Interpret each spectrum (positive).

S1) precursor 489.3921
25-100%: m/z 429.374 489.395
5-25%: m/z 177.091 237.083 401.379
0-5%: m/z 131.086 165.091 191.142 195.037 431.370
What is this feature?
Best ion formula, uncertain: C31H53O4+. A better scan would help confirm this. Estimated probability 0.76. Retention time: 349 s.
Assigned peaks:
- m/z 489.395 C31H53O4+ (precursor)
- m/z 429.374 C29H49O2+
- m/z 401.379 C28H49O+
- m/z 177.091 C11H13O2+
- m/z 165.091 C10H13O2+
- m/z 131.086 C10H11+

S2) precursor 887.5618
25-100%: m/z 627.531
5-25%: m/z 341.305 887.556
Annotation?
A weak lead: PI 38:4, C47H83O13P, [M+H]+. Estimated probability 0.60. Retention time: 355 s.
Assigned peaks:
- m/z 341.305 C21H41O3+

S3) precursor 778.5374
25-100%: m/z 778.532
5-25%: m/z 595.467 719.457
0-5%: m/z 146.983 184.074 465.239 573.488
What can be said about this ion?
Best ion formula, uncertain: C42H78NNaO8P+. Likely class: Glycerophospholipids. Estimated probability 0.51. Retention time: 356 s.
Assigned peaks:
- m/z 778.532 C42H78NNaO8P+ (precursor)
- m/z 465.239 C23H39NaO6P+
- m/z 146.983 C2H5NaO4P+

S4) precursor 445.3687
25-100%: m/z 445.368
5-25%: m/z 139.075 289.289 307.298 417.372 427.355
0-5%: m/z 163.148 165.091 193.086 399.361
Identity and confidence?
The ion is C29H49O3+. Estimated probability 0.98. Retention time: 364 s.
Possible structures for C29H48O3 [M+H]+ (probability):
- CC(=CCC1=C(C)C(=O)C2(C)OC2(C)C1=O)CCCC(C)CCCC(C)CCCC(C)C, p=6%
- Cc1c(C)c2c(c(C=O)c1O)CCC(C)(CCCC(C)CCCC(C)CCCC(C)C)O2, p=4%
- something else, p=90%
Assigned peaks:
- m/z 445.368 C29H49O3+ (precursor)
- m/z 417.372 C28H49O2+
- m/z 399.361 C28H47O+
- m/z 289.289 C21H37+
- m/z 193.086 C11H13O3+
- m/z 165.091 C10H13O2+
- m/z 163.148 C12H19+
- m/z 139.075 C8H11O2+

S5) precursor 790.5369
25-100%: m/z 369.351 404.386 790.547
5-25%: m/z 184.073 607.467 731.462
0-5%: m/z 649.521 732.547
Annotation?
Best ion formula, uncertain: C43H78NNaO8P+. Retention time: 367 s.
Assigned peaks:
- m/z 790.547 C43H78NNaO8P+ (precursor)
- m/z 731.462 C40H69NaO8P+
- m/z 404.386 C25H51NNaO+

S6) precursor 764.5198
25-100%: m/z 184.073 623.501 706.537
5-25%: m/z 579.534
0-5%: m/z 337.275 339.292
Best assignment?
The ion is C43H75NO8P+. Retention time: 370 s.

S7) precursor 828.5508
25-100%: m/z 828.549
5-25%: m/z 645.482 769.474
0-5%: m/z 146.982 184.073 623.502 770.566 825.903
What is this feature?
The ion is C46H80NNaO8P+. Retention time: 371 s.

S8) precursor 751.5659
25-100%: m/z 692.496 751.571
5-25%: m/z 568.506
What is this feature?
The ion is C41H81N2NaO6P+. A better scan would help confirm this. Retention time: 372 s.

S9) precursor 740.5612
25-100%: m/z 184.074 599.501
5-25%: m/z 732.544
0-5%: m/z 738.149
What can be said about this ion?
Best ion formula, uncertain: C42H79NO7P+. A better scan would help confirm this. Estimated probability 0.52. Retention time: 374 s.
Assigned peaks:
- m/z 184.074 C5H15NO4P+

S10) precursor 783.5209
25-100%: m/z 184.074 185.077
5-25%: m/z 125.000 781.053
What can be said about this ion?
A weak lead: PC 34:6;O, C42H72NO9P, [M+NH4]+. A better scan would help confirm this. Estimated probability 0.64. Retention time: 377 s.
Assigned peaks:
- m/z 184.074 C5H15NO4P+
- m/z 125.000 C2H6O4P+

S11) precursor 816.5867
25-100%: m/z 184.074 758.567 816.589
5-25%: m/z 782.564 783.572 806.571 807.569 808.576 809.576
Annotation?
A weak lead: PC O-40:8, C48H82NO7P, [M+H]+. A better scan would help confirm this. Estimated probability 0.68. Retention time: 378 s.
Assigned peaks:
- m/z 816.589 C48H83NO7P+ (precursor)
- m/z 782.564 C48H79O6P+•
- m/z 758.567 C46H79O6P+•
- m/z 184.074 C5H15NO4P+

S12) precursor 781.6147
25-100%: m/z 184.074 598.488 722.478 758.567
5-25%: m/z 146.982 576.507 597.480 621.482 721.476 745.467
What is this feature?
The ion is C45H86N2O6P+. Retention time: 382 s.

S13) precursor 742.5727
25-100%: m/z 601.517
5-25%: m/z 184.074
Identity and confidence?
Probably PC O-34:3, C42H80NO7P, as [M+H]+. A better scan would help confirm this. Estimated probability 0.85. Retention time: 392 s.
Assigned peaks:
- m/z 601.517 C39H69O4+
- m/z 184.074 C5H15NO4P+

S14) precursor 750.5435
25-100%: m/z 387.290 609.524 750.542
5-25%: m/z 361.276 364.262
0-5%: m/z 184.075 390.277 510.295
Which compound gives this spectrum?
The ion is C43H77NO7P+. Retention time: 407 s.

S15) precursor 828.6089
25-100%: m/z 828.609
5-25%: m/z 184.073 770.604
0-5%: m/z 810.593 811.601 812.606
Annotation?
A weak lead: PC 38:3;O, C46H86NO9P, [M+H]+. Estimated probability 0.66. Retention time: 419 s.
Assigned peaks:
- m/z 828.609 C46H87NO9P+ (precursor)
- m/z 770.604 C44H85NO7P+
- m/z 184.073 C5H15NO4P+

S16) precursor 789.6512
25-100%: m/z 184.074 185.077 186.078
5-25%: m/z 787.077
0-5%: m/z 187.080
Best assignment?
Best ion formula, uncertain: C44H90N2O7P+. A better scan would help confirm this. Estimated probability 0.69. Retention time: 422 s.
Assigned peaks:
- m/z 184.074 C5H15NO4P+

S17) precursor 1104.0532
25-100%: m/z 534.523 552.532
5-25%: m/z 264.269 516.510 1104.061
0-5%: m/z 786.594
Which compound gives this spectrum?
Best ion formula, uncertain: C70H139N2O6+. Some main peaks are unassigned, so the spectrum may be mixed. Retention time: 437 s.

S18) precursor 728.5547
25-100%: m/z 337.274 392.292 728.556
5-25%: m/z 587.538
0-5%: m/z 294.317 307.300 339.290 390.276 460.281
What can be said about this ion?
A weak lead: PE O-36:3, C41H78NO7P, [M+H]+. Estimated probability 0.52. Retention time: 445 s.
Assigned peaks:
- m/z 728.556 C41H79NO7P+ (precursor)
- m/z 587.538 C39H71O3+
- m/z 460.281 C23H43NO6P+
- m/z 392.292 C20H43NO4P+
- m/z 339.290 C21H39O3+
- m/z 337.274 C21H37O3+
- m/z 307.300 C21H39O+

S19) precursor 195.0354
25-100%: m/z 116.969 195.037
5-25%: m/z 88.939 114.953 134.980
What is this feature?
Likely inorganic or metal-containing ion. Estimated probability 0.80. Retention time: 455 s.

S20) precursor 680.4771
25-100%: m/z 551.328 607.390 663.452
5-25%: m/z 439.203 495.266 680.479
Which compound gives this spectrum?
Likely Tris(2,4-di-tert-butylphenyl)phosphate, CC(C)(C)c1ccc(OP(=O)(Oc2ccc(C(C)(C)C)cc2C(C)(C)C)Oc2ccc(C(C)(C)C)cc2C(C)(C)C)c(C(C)(C)C)c1 or a close isomer (C42H63O4P, [M+NH4]+). Likely class: Organic phosphoric acids and derivatives. Estimated probability 0.78. Retention time: 460 s.
Possible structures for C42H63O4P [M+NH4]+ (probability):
- Tris(2,4-di-tert-butylphenyl)phosphate, CC(C)(C)c1ccc(OP(=O)(Oc2ccc(C(C)(C)C)cc2C(C)(C)C)Oc2ccc(C(C)(C)C)cc2C(C)(C)C)c(C(C)(C)C)c1, p=41%
- tris(3,5-ditert-butylphenyl) phosphate, CC(C)(C)c1cc(OP(=O)(Oc2cc(C(C)(C)C)cc(C(C)(C)C)c2)Oc2cc(C(C)(C)C)cc(C(C)(C)C)c2)cc(C(C)(C)C)c1, p=4%
- something else, p=55%
Assigned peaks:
- m/z 680.479 C42H67NO4P+ (precursor)
- m/z 663.452 C42H64O4P+
- m/z 607.390 C38H56O4P+
- m/z 551.328 C34H48O4P+
- m/z 495.266 C30H40O4P+
- m/z 439.203 C26H32O4P+

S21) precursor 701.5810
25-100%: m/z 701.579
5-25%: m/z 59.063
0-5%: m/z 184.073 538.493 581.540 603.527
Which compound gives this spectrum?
Best ion formula, uncertain: C43H77N2O5+. This ion alone may not settle the call. Retention time: 464 s.

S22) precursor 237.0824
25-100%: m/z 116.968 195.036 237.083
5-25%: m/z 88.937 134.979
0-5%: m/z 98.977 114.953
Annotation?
Reads as calcium adduct ion (CaC8H21O3S+). Estimated probability 0.93. Retention time: 468 s.

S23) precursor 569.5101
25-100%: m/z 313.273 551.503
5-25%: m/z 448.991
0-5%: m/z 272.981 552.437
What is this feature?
Best ion formula, uncertain: C35H69O5+. Retention time: 478 s.
Assigned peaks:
- m/z 551.503 C35H67O4+
- m/z 313.273 C19H37O3+

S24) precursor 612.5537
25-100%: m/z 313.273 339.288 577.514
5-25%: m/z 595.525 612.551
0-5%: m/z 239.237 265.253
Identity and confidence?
The ion is C37H74NO5+. Likely class: Glycerolipids. Estimated probability 1.00. Retention time: 481 s.
Assigned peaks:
- m/z 612.551 C37H74NO5+ (precursor)
- m/z 339.288 C21H39O3+
- m/z 313.273 C19H37O3+

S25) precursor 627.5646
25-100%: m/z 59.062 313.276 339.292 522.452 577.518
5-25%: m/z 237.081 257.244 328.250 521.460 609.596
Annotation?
The ion is C37H75N2O5+. This ion alone may not settle the call. Retention time: 482 s.

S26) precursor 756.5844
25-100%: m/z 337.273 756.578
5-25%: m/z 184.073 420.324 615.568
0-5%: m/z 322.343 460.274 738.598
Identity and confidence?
Losses from the precursor: C2H8NO4P to 615.568. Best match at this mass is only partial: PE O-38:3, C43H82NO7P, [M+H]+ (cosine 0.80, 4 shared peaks). Retention time: 482 s.

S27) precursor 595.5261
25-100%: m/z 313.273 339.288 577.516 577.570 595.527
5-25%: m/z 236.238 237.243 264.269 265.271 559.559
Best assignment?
The ion is C37H71O5+. A better scan would help confirm this. Retention time: 483 s.

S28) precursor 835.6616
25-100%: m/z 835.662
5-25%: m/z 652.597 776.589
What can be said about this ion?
Best ion formula, uncertain: C47H93N2NaO6P+. A better scan would help confirm this. Retention time: 484 s.

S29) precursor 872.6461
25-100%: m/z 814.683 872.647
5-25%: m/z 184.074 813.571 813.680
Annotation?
The ion is C50H92NNaO7P+. Retention time: 487 s.

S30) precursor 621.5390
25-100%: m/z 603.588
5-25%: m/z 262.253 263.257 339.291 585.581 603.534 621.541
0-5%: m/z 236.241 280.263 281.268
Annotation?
Best ion formula, uncertain: C39H73O5+. Some main peaks are unassigned, so the spectrum may be mixed. Retention time: 488 s.

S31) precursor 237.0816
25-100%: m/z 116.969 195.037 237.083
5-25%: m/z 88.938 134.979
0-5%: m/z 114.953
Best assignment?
Reads as calcium adduct ion (CaC8H21O3S+). Estimated probability 0.93. Retention time: 491 s.

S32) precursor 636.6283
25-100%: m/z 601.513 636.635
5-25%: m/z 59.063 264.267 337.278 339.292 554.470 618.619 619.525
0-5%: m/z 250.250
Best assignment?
The ion is C41H82NO3+. A better scan would help confirm this. Retention time: 492 s.

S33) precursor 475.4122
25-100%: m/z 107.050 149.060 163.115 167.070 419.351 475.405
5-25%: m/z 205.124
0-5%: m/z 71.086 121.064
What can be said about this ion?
Tentatively octadecyl 3-(3-tert-butyl-4-hydroxyphenyl)propanoate, CCCCCCCCCCCCCCCCCCOC(=O)CCc1ccc(O)c(C(C)(C)C)c1 or a related isomer (C31H54O3, [M+H]+). Likely class: Fatty Acyls. Estimated probability 0.58. Retention time: 493 s.
Possible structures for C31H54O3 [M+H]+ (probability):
- octadecyl 3-(3-tert-butyl-4-hydroxyphenyl)propanoate, CCCCCCCCCCCCCCCCCCOC(=O)CCc1ccc(O)c(C(C)(C)C)c1, p=58%
- tetradecyl 3-(3,5-ditert-butyl-4-hydroxyphenyl)propanoate, CCCCCCCCCCCCCCOC(=O)CCc1cc(C(C)(C)C)c(O)c(C(C)(C)C)c1, p=6%
- octadecan-2-yl 3-(3-tert-butyl-4-hydroxyphenyl)propanoate, CCCCCCCCCCCCCCCCC(C)OC(=O)CCc1ccc(O)c(C(C)(C)C)c1, p=4%
- octadecyl 3-(2-tert-butyl-4-hydroxyphenyl)propanoate, CCCCCCCCCCCCCCCCCCOC(=O)CCc1ccc(O)cc1C(C)(C)C, p=4%
- something else, p=28%
Assigned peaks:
- m/z 419.351 C27H47O3+
- m/z 205.124 C13H17O2+
- m/z 167.070 C9H11O3+
- m/z 149.060 C9H9O2+
- m/z 107.050 C7H7O+

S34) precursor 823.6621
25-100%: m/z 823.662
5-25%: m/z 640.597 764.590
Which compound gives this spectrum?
[M+Na]+ of SM 41:1;O2, C46H93N2O6P. Estimated probability 0.95. Retention time: 494 s.
Assigned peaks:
- m/z 823.662 C46H93N2NaO6P+ (precursor)
- m/z 764.590 C43H84NNaO6P+

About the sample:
Organism or sample type: Homo sapiens
Study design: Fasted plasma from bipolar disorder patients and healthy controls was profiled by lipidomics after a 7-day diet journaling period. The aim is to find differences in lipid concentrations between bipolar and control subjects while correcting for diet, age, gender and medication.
Material: fasted plasma
Method: positive mode QTOF
Clinical group: healthy control
Data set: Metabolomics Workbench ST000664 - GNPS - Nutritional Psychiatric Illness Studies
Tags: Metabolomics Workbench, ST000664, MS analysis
